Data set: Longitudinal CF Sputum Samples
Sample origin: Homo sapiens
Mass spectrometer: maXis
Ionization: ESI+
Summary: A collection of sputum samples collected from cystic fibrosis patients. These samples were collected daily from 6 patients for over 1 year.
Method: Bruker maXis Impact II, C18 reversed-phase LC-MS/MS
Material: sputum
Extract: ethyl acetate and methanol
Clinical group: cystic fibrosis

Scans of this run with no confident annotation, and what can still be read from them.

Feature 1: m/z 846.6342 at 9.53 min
146.9841   4 C4H4O4P+
184.0737   100
185.0751   7
186.0806   3
785.5494   6
786.5446   4
787.5618   6 C47H80O7P+
789.5695   7
790.5734   4
844.6191   4
846.6414   8 precursor
-> Tentatively the lipid PC O-42:7 (C50H88NO7P, [M+H]+). This scan alone may not settle the call.

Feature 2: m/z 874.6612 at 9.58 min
86.0940   3
184.0748   100
185.0763   4
693.6068   3
760.5765   4
813.5632   3
815.5984   6 C49H84O7P+
817.5986   5
818.5970   4
819.6114   6
872.5687   4
872.6525   9
874.6559   15
-> Tentatively the lipid PC O-44:7 (C52H92NO7P, [M+H]+). This scan alone may not settle the call.

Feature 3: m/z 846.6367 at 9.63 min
146.9820   9
164.9953   3
184.0741   100
185.0732   7
641.5945   3
663.5637   3
785.5464   5
787.5596   9
788.5596   5 C46H79NO7P+
789.5656   6
790.5770   5 C46H81NO7P+
846.6396   12 precursor
-> Tentatively the lipid PC O-42:7 (C50H88NO7P, [M+H]+). This scan alone may not settle the call.

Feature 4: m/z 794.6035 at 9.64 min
146.9811   6
184.0739   100
185.0775   7
605.5501   8 C39H73O4+
606.5541   8
607.5530   3
735.5290   14
736.5337   5
737.5424   5
792.5908   3
794.6066   13 precursor
-> Likely the lipid PC O-38:5 (C46H84NO7P, [M+H]+). This scan alone may not settle the call.

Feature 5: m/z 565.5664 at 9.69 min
109.0991   6
202.1045   4
281.2987   22
281.3354   4
282.2797   79 C18H36NO+
282.3199   7
283.2831   29
284.2874   5
299.3038   24
309.3271   9 C20H41N2+
310.3105   100 C20H40NO+
311.3084   13 C19H39N2O+
319.1928   5
327.3398   13 C20H43N2O+
-> [M+H]+ of C36H72N2O2; probably N-[2-(hexadecanoylamino)ethyl]octadecanamide, CCCCCCCCCCCCCCCCCC(=O)NCCNC(=O)CCCCCCCCCCCCCCC or a near isomer. Likely class: Fatty Acyls. This scan alone may not settle the call.
Ranked candidates for C36H72N2O2 [M+H]+: N-[2-(hexadecanoylamino)ethyl]octadecanamide, CCCCCCCCCCCCCCCCCC(=O)NCCNC(=O)CCCCCCCCCCCCCCC, p=0.74 | none of these, p=0.26

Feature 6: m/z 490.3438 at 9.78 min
249.0631   9
305.1302   41 C17H22O3P+
306.1363   5
361.1922   100 C21H30O3P+
362.1917   22 C20H29NO3P+
417.2545   21 C25H38O3P+
418.2563   6
473.3159   7
-> Ion formula probably C29H49NO3P+. Likely class: Benzene and substituted derivatives. This scan alone may not settle the call.

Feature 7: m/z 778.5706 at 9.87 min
184.0734   100
185.0764   13
186.0823   6
337.2721   4
361.2755   4 C23H37O3+
385.2705   6 C18H42O6P+
387.2841   4
389.3020   10
392.2988   4
599.4977   3
723.4935   5
774.6288   4
775.6395   6
-> Ion formula probably C45H81NO7P+.

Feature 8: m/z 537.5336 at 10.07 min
281.2967   16 C18H37N2+
282.2790   100 C18H36NO+
283.2820   22
299.3026   17
300.3073   3
537.5392   3 precursor
-> Tentatively N-[2-(hexadecanoylamino)ethyl]hexadecanamide, CCCCCCCCCCCCCCCC(=O)NCCNC(=O)CCCCCCCCCCCCCCC or a related isomer (C34H68N2O2, [M+H]+). Likely class: Fatty Acyls.
Ranked candidates for C34H68N2O2 [M+H]+: N-[2-(hexadecanoylamino)ethyl]hexadecanamide, CCCCCCCCCCCCCCCC(=O)NCCNC(=O)CCCCCCCCCCCCCCC, p=0.67 | none of these, p=0.33

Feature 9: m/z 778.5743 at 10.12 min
120.9689   5 C2H2O4P+
146.9831   5
164.0103   5 C4H7NO4P+
184.0741   100
185.0774   18
337.2727   10 C21H37O3+
361.2737   8 C23H37O3+
385.2739   5
387.2904   8 C25H39O3+
389.3064   16 C25H41O3+
390.3048   5
599.5049   6 C39H67O4+
774.6270   5
775.6410   9
-> Likely formula C45H80NO7P ([M+H]+, ion C45H81NO7P+).

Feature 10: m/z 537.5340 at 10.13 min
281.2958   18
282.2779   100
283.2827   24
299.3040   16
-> Ion formula C34H69N2O2+; adduct and structure open. This scan alone may not settle the call.

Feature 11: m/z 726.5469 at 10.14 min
123.1153   8
184.0734   62
279.2672   9
307.2962   17
337.2729   100 C21H37O3+
338.2756   18
339.2881   81
363.2944   14 C26H37N+•
392.2902   26
542.4869   29
543.5060   9
587.5370   19
666.4803   28
667.4813   17
-> Ion formula probably C41H77NO7P+. Likely class: Glycerophospholipids.

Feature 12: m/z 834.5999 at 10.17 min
146.9825   14
184.0728   100
203.1837   6
207.9927   6
361.2718   19
548.3728   6 C28H55NO7P+
630.5388   6
651.5366   13
653.5451   8
775.5116   11
776.5742   7
832.5734   9
832.6791   6
834.5939   19 precursor
-> Likely formula C48H84NO8P ([M+H]+, ion C48H85NO8P+). Likely class: Glycerophospholipids.

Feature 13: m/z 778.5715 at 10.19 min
146.9848   4 C4H4O4P+
184.0736   100
185.0762   11
307.2978   5
337.2771   10
361.2713   10
385.2740   4
387.2899   7 C25H39O3+
389.3022   15
390.3099   6
599.5012   5
639.5656   4
723.4919   6
775.6400   5
-> Likely formula C45H80NO7P ([M+H]+, ion C45H81NO7P+).

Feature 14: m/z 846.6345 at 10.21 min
104.1074   4
146.9847   4 C4H4O4P+
164.9908   5
184.0735   100
185.0712   8
784.5198   6
786.5978   4
787.5641   21 C47H80O7P+
788.5588   16 C46H79NO7P+
789.5735   11 C46H80NO7P+•
790.5632   5
842.6030   4
844.0859   7
846.6273   19
-> Tentatively the lipid PC O-42:7 (C50H88NO7P, [M+H]+). This scan alone may not settle the call.

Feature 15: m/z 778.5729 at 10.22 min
146.9823   10
164.0079   3
184.0735   100
185.0765   12
337.2714   6
361.2772   6
385.2758   7 C25H37O3+
387.2846   7
389.3038   19 C25H41O3+
392.2925   4 C20H43NO4P+
577.5184   4
599.5024   8 C39H67O4+
639.5659   4
723.4957   5
-> Likely formula C45H80NO7P ([M+H]+, ion C45H81NO7P+).

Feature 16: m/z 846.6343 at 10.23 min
146.9850   9 C4H4O4P+
184.0724   100
185.0791   5
469.2942   5
575.4670   5
785.5376   6
786.5435   6
787.5675   15 C47H80O7P+
788.5674   16
789.5723   18 C46H80NO7P+•
790.5908   7
843.5521   5
844.6425   11
846.6327   24 precursor
-> Tentatively the lipid PC O-42:7 (C50H88NO7P, [M+H]+). This scan alone may not settle the call.

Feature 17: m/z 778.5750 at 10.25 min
135.1172   4
184.0737   100
185.0752   7
337.2737   5 C21H37O3+
361.2727   11 C23H37O3+
385.2744   8
387.2934   5
389.3043   11 C25H41O3+
599.4980   5
639.5735   6 C43H75O3+
723.4912   5
774.6257   5
775.5497   4
775.6412   7
-> Ion formula probably C45H81NO7P+.

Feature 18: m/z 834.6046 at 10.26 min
146.9821   21
164.9926   10
184.0738   100
362.2759   9
363.2837   9
651.5268   15
652.6078   8 C44H78NO2+
775.5177   12
777.5314   8
830.5581   9
831.7047   8
832.5894   13
832.7074   8
834.5930   28
-> Likely formula C48H84NO8P ([M+H]+, ion C48H85NO8P+). Likely class: Glycerophospholipids. This scan alone may not settle the call.

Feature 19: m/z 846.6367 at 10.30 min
146.9862   8
171.1149   7
184.0734   100
185.0768   8
299.0574   9
664.5645   9
787.5681   21 C47H80O7P+
788.5616   13 C46H79NO7P+
789.5692   12 C46H80NO7P+•
791.5941   8 C47H84O7P+
842.6678   7
843.6489   8
844.6056   7
846.6266   25
-> Tentatively the lipid PC O-42:7 (C50H88NO7P, [M+H]+).

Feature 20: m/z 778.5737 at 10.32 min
184.0738   100
185.0769   9
186.0772   12
337.2769   5
361.2735   8 C23H37O3+
362.2724   5 C22H36NO3+
387.2922   4
389.3023   20
390.3077   7
392.2885   8
599.4997   4
723.4916   6
735.5371   4 C43H76O7P+
774.6411   4
-> Ion formula probably C45H81NO7P+.

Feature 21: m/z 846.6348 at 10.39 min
146.9830   7
184.0730   100
269.9700   6
502.0959   8
606.5634   6
624.5053   6
661.6066   7
663.5624   10
785.5475   10
787.5530   34
788.5621   8 C46H79NO7P+
789.5885   9
791.5954   7 C47H84O7P+
846.6354   29 precursor
-> Ion formula probably C50H89NO7P+.

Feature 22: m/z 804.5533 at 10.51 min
146.9832   20
184.0739   100
185.0787   9
361.2758   5 C23H37O3+
603.5381   4 C39H71O4+
621.4828   25
622.4881   7
623.4869   4
625.5189   16
745.4803   16 C43H70O8P+
749.5130   9 C43H74O8P+
801.6547   5
802.5652   5
804.5542   22 precursor
-> Likely the lipid PC 38:7 (C46H78NO8P, [M+H]+).

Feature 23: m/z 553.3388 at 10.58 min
267.1121   4 C12H21NaO3P+
282.2776   11
283.2785   11
285.1864   6
295.2724   4
441.2174   23 C24H35NaO4P+
442.2260   4
467.2574   5
497.2780   100 C28H43NaO4P+
497.4008   4
498.2821   30
499.2726   6
550.6323   19
551.6365   8
-> Ion formula probably C32H51NaO4P+. This ion alone may not settle the call.

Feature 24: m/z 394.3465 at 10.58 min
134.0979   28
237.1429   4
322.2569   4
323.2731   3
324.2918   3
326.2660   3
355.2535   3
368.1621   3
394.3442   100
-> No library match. Formula candidates: C28H44N+ 0.57. If C28H44N+: fragment formulas: 323.2731 C24H35+, 134.0979 C9H12N+.

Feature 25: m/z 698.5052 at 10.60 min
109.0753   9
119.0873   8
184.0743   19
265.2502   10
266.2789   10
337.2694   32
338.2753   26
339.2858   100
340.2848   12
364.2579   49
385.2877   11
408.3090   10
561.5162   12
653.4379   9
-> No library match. Formula: undetermined.

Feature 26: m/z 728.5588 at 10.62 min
184.0749   32
307.2996   13 C21H39O+
337.2737   62 C21H37O3+
338.2737   12
339.2882   100
340.2904   13
390.2779   10 C20H41NO4P+
392.2944   19
466.3367   8
542.4960   10 C36H64NO2+
587.5385   12 C39H71O3+
589.5573   16 C39H73O3+
666.4768   8
725.5437   7
-> Ion formula C41H79NO7P+; adduct and structure open. Likely class: Glycerophospholipids.

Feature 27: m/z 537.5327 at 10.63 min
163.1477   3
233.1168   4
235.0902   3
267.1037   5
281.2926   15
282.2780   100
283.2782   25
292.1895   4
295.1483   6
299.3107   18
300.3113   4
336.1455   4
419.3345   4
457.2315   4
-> Ion formula C34H69N2O2+; adduct and structure open. This scan alone may not settle the call.

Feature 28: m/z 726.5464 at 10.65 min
184.0744   29
283.2633   10 C18H35O2+
337.2750   100 C21H37O3+
338.2813   10
339.2907   79 C21H39O3+
340.2863   12 C20H38NO3+
392.2906   20
542.4910   16
561.5190   9
587.5479   20
666.4800   19
681.4852   25 C39H70O7P+
682.4937   8
724.5225   18
-> Likely formula C41H76NO7P ([M+H]+, ion C41H77NO7P+). This scan alone may not settle the call.

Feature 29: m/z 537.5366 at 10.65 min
85.0280   8 C4H5O2+
97.0661   7 C6H9O+
125.1006   6
268.1279   9
281.2955   23 C18H37N2+
282.1152   5
282.2805   100 C18H36NO+
283.2789   23
284.2916   6
299.3056   13 C18H39N2O+
333.2061   7
335.2790   5
413.3451   5
461.2637   5
-> Tentatively N-[2-(hexadecanoylamino)ethyl]hexadecanamide, CCCCCCCCCCCCCCCC(=O)NCCNC(=O)CCCCCCCCCCCCCCC or a related isomer (C34H68N2O2, [M+H]+). Likely class: Fatty Acyls.
Ranked candidates for C34H68N2O2 [M+H]+: N-[2-(hexadecanoylamino)ethyl]hexadecanamide, CCCCCCCCCCCCCCCC(=O)NCCNC(=O)CCCCCCCCCCCCCCC, p=0.68 | none of these, p=0.32
